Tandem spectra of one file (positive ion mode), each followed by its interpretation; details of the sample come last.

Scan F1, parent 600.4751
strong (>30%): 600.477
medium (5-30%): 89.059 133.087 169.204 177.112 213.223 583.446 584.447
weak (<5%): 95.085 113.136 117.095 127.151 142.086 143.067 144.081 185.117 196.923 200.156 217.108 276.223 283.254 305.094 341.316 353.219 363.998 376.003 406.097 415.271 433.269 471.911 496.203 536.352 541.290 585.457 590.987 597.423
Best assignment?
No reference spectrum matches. Formula: undetermined. Neutral losses: NH3 to 583.446. Low-mass fragments fit 144.081 C10H10N+, 89.059 C4H9O2+. Commonly read as 89.059 (polyethylene glycol unit), though other structures fit. Retention time: 6.8 min.

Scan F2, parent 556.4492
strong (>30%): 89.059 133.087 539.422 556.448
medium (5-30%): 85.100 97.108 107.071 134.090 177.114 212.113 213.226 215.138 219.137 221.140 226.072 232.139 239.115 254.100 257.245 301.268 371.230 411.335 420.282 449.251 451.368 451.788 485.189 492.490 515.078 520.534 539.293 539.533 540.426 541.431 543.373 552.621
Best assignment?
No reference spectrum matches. Formula: undetermined. Neutral losses: NH3 to 539.422. Low-mass fragments fit 107.071 C4H11O3+, 89.059 C4H9O2+. Commonly read as 89.059 (polyethylene glycol unit), though other structures fit. Retention time: 6.8 min.

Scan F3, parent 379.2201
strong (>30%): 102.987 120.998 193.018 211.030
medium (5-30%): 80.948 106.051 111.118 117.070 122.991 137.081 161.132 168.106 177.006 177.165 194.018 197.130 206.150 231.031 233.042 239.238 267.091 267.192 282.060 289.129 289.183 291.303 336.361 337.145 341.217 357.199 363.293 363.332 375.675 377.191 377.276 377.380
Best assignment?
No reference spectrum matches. Formula: undetermined. Low-mass fragments fit 117.070 C9H9+, 111.118 C8H15+. Retention time: 6.7 min.

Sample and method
Sample origin: Homo sapiens
Acquired on: maXis
Preparation in this study: Skin swabs extracted; C18 reversed-phase LC-MS/MS, positive mode, maXis qTOF.
Run details: method: C18 reversed-phase, positive mode, maXis; material: skin swab
Data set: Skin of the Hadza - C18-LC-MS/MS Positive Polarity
Tags: food, honey, plants, environment
